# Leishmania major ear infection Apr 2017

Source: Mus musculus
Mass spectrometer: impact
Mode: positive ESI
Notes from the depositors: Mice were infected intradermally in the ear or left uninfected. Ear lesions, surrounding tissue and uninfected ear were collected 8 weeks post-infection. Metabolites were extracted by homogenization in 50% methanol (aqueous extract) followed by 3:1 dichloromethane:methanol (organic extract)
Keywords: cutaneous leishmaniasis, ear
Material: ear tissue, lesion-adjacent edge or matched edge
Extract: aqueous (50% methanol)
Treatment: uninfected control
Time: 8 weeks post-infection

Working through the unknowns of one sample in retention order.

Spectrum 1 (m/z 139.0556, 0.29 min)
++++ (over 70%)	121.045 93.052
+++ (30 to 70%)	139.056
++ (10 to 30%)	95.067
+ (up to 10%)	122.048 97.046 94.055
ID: Neutral losses: H2O to 121.045, CO2 to 95.067, CH2O2 to 93.052.

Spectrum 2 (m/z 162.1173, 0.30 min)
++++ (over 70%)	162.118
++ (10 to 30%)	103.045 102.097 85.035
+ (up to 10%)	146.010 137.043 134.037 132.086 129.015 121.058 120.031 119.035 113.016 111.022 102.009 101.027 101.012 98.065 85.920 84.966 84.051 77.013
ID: Neutral losses: C3H9N to 103.045, C2H4O2 to 102.097.

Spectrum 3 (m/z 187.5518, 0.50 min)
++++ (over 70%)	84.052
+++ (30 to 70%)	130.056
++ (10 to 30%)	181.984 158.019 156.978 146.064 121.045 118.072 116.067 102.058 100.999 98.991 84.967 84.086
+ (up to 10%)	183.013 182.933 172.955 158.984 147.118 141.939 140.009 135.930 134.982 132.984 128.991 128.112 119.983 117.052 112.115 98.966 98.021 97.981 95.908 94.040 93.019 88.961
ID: No annotation.

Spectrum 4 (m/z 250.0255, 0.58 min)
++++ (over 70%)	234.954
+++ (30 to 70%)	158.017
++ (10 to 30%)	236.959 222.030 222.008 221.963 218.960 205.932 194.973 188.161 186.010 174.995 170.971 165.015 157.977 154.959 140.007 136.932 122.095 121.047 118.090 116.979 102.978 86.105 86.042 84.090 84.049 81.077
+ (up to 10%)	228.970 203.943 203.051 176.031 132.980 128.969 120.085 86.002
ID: Neutral losses: CH2O2 + H2O to 186.010, C2H5NO2 to 174.995.

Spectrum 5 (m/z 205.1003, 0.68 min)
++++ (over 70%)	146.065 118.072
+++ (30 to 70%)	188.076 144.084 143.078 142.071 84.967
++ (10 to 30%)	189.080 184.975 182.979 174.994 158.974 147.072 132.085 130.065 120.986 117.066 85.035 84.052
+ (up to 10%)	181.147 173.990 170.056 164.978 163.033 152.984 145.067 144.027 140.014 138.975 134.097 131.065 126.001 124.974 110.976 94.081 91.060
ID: Neutral losses: NH3 to 188.076.

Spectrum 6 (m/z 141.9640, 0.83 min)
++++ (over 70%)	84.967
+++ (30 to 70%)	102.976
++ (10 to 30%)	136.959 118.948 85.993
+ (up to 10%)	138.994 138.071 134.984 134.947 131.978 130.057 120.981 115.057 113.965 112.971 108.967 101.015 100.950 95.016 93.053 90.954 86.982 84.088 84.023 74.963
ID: Likely inorganic or metal-containing ion. A better scan would help confirm this. Estimated probability 0.78.

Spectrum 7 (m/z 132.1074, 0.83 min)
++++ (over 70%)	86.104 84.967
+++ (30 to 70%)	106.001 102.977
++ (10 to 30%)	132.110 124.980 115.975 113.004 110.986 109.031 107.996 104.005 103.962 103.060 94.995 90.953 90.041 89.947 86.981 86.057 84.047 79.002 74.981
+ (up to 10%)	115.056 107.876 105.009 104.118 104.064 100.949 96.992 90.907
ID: Neutral losses: CH2O2 to 86.104.

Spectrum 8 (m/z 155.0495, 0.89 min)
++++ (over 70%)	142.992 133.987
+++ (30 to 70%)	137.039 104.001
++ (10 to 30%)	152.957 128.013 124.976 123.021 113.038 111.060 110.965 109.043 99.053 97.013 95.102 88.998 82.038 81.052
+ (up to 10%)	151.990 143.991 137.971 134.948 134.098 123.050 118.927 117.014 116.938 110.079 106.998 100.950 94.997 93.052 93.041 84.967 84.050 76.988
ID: Neutral losses: H2O to 137.039, CO2 to 111.060.

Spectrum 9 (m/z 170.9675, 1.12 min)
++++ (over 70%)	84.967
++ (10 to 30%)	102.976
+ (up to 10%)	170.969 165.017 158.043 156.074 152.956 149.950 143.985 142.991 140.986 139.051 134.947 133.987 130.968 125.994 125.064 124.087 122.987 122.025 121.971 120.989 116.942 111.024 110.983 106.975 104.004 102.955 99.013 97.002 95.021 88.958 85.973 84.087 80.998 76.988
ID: Likely inorganic or metal-containing ion. Estimated probability 0.80.

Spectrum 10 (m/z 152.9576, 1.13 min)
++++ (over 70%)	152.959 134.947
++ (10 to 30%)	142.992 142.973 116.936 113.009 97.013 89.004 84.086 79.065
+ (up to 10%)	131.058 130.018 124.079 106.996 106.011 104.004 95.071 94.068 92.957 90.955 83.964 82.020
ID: Neutral losses: H2O to 134.947, 2 H2O to 116.936.

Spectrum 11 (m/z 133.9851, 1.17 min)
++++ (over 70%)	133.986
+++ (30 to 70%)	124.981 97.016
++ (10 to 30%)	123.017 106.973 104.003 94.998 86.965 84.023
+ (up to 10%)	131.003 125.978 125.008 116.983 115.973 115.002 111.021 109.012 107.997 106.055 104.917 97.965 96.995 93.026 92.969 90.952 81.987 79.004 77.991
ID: Neutral losses: 2 H2O to 97.965.

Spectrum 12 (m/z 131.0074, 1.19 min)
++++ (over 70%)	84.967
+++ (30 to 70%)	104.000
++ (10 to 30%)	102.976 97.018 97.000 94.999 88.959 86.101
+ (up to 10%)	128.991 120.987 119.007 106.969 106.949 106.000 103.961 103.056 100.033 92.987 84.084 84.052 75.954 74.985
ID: Likely inorganic or metal-containing ion. A better scan would help confirm this. Estimated probability 0.77.

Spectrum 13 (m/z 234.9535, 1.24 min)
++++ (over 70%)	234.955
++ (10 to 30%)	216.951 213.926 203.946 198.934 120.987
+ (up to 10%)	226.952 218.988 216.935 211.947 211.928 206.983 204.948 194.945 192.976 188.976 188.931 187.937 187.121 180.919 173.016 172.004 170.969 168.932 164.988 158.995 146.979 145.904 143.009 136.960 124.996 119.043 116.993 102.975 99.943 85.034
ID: Neutral losses: 2 H2O to 198.934.

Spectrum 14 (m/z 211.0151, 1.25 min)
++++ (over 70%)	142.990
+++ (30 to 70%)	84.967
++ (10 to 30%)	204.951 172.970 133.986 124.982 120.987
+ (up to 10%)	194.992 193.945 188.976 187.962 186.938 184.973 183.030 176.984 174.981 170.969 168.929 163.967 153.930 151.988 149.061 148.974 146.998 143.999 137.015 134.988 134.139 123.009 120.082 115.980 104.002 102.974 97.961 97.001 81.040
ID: Likely inorganic or metal-containing ion. Estimated probability 0.80.

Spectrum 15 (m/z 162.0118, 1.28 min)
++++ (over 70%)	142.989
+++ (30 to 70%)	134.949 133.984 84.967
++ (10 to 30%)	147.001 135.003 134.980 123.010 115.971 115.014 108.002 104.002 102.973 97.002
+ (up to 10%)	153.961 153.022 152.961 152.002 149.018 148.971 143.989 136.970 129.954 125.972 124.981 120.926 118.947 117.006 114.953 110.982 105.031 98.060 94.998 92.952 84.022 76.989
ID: Neutral losses: HCN to 135.003, C2H6O to 115.971.

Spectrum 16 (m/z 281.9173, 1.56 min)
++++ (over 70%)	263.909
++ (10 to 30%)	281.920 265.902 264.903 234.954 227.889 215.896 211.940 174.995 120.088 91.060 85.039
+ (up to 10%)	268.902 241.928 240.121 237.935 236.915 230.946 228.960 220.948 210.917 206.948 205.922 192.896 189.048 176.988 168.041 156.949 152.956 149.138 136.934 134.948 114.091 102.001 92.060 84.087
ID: Neutral losses: H2O to 263.909.
